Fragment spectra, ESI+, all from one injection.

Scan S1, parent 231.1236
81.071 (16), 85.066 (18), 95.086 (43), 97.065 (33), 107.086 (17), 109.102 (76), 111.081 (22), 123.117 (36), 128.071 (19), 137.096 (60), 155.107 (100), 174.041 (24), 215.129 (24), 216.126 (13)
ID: Best ion formula, uncertain: C11H19O5+. Observed at 12.0 min.
Assigned peaks: 155.107: C9H15O2+ loss of C2H4O3 | 137.096: C9H13O+ loss of C2H6O4 | 123.117: C9H15+ | 111.081: C7H11O+ | 109.102: C8H13+ | 107.086: C8H11+ | 97.065: C6H9O+ | 95.086: C7H11+ | 85.066: C5H9O+ | 81.071: C6H9+

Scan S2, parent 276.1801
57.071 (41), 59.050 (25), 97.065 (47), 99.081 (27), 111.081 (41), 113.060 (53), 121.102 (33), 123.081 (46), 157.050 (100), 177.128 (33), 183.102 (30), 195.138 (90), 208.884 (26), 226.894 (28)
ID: Fragments with one fitting formula: 121.102 C9H13+, 113.060 C6H9O2+, 111.081 C7H11O+, 99.081 C6H11O+, 97.065 C6H9O+, 59.050 C3H7O+, 57.071 C4H9+. Observed at 12.0 min.

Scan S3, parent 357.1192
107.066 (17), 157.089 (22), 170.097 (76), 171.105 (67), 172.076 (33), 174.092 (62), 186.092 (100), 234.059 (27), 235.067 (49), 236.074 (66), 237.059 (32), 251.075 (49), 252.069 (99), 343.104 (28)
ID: Not annotated. Observed at 12.0 min.

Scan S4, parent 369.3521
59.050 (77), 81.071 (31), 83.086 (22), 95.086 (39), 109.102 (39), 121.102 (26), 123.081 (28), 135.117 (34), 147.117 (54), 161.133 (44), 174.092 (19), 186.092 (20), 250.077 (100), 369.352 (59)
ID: Ion formula C27H45+; adduct and structure open. Class: Steroids and steroid derivatives. Observed at 12.0 min.
Assigned peaks: 369.352: precursor | 161.133: C12H17+ | 147.117: C11H15+ | 135.117: C10H15+ | 121.102: C9H13+ | 109.102: C8H13+ | 95.086: C7H11+ | 83.086: C6H11+ | 81.071: C6H9+
Candidates, with the chance of each: Cholesterol, CC(C)CCCC(C)C1CCC2C3CC=C4CC(O)CCC4(C)C3CCC12C as [M+H-H2O]+ (0.12) | C=C(CCCC(C)C)C1CCC2C3CC=C4CCCCC4(C)C3CCC12C as [M+H]+ (0.05) | CC(C)CCCC(C)C1CCC2C3CC(O)C4=CCCCC4(C)C3CCC12C as [M+H-H2O]+ (0.04) | C=C(CCCC(C)C)C1CCC2C3CCC4=CCCCC4(C)C3CCC12C as [M+H]+ (0.03) | none of these (0.76)

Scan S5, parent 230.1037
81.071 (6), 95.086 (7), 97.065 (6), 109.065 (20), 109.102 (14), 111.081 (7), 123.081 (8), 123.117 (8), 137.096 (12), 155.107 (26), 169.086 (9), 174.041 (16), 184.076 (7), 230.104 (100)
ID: Best ion formula, uncertain: C10H16NO5+. Observed at 12.0 min.
Assigned peaks: 230.104: precursor | 174.041: C6H8NO5+ loss of C4H8 | 169.086: C9H13O3+ loss of CH3NO2 | 155.107: C9H15O2+ loss of CHNO3 | 137.096: C9H13O+ loss of CH3NO4 | 123.117: C9H15+ | 123.081: C8H11O+ | 111.081: C7H11O+ | 109.102: C8H13+ | 109.065: C7H9O+ | 97.065: C6H9O+ | 95.086: C7H11+ | 81.071: C6H9+

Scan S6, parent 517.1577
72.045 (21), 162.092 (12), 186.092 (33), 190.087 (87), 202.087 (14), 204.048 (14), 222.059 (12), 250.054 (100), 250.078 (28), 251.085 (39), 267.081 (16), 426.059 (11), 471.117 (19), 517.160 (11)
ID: Losses from the precursor: C2H6O to 471.117. Fragments with one fitting formula: 72.045 C3H6NO+. Observed at 12.0 min.

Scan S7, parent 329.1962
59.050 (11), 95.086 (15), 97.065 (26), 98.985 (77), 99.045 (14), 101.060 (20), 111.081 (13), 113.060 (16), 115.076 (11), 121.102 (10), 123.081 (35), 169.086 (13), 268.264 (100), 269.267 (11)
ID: Best ion formula, uncertain: C17H29O6+. Observed at 12.0 min.

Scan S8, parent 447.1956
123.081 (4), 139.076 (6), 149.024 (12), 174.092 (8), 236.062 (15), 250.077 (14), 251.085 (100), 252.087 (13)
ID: Tentative formulas, best first: C23H31N2O5S+, score 0.66. If right, neutral C23H30N2O5S, [M+H]+. Under C23H31N2O5S+: peaks explained: 251.085 C12H15N2O2S+, 149.024 C8H5O3+, 139.076 C8H11O2+, 123.081 C8H11O+. Observed at 12.0 min.

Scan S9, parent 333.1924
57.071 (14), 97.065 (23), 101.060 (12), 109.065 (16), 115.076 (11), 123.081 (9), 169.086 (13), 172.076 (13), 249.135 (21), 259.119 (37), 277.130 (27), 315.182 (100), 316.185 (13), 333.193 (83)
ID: Losses from the precursor: H2O to 315.182, C4H8 to 277.130. Tentative formulas, best first: C17H25N4O3+, score 0.54; C16H29O7+, score 0.44. If right, neutral C17H24N4O3, [M+H]+. Under C17H25N4O3+: fragments: 315.182 C17H23N4O2+, 277.130 C13H17N4O3+, 259.119 C13H15N4O2+, 249.135 C12H17N4O2+, 172.076 C11H10NO+, 169.086 C9H13O3+, 123.081 C8H11O+, 115.076 C6H11O2+, 109.065 C7H9O+, 101.060 C5H9O2+, 97.065 C6H9O+, 57.071 C4H9+. Observed at 12.0 min.

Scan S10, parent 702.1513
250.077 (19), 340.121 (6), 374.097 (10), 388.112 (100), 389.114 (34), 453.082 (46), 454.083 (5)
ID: No confident match or formula. Observed at 12.0 min.

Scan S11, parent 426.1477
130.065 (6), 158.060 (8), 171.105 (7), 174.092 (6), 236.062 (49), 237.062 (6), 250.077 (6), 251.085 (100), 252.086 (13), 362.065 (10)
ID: C22H24N3O4S+; most likely C22H23N3O4S as [M+H]+. No structure assigned. Observed at 12.0 min.
Assigned peaks: 251.085: C12H15N2O2S+ | 236.062: C11H12N2O2S+• | 158.060: C10H8NO+ | 130.065: C9H8N+

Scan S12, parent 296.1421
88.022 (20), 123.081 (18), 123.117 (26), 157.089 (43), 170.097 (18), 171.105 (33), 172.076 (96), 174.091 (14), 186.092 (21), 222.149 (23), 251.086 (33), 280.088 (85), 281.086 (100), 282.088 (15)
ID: Losses from the precursor: C2H7N to 251.086. Fragments with one fitting formula: 123.117 C9H15+, 123.081 C8H11O+. Observed at 12.0 min.

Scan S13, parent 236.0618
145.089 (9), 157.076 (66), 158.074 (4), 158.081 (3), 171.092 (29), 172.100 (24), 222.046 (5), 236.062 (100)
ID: Fragments with one fitting formula: 157.076 C10H9N2+. Observed at 12.1 min.

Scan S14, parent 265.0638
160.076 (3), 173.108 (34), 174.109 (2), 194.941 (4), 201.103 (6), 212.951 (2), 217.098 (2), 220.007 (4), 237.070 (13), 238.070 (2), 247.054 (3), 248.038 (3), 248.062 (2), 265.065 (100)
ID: Best ion formula, uncertain: C12H13N2O3S+. A better scan would help confirm this. Observed at 12.1 min.
Assigned peaks: 265.065: precursor | 248.038: C12H10NO3S+ loss of NH3 | 247.054: C12H11N2O2S+ loss of H2O | 237.070: C11H13N2O2S+ loss of CO | 220.007: C10H6NO3S+ loss of C2H7N | 217.098: C12H13N2O2+ loss of OS | 201.103: C12H13N2O+ loss of O2S | 173.108: C11H13N2+ loss of CO3S | 160.076: C10H10NO+

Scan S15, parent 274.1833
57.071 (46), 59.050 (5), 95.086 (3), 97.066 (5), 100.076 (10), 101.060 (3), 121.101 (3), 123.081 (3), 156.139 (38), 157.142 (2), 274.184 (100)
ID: Tentative formulas, best first: C14H28NO2S+, score 0.78. If right, neutral C14H27NO2S, [M+H]+. Under C14H28NO2S+: peaks explained: 156.139 C9H18NO+, 123.081 C8H11O+, 121.101 C9H13+, 101.060 C5H9O2+, 100.076 C5H10NO+, 97.066 C6H9O+, 95.086 C7H11+, 59.050 C3H7O+, 57.071 C4H9+. Observed at 12.1 min.

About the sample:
Source given for the study: environmental samples
Method: amino acid targeted analysis
Material: fracking fluid
Project: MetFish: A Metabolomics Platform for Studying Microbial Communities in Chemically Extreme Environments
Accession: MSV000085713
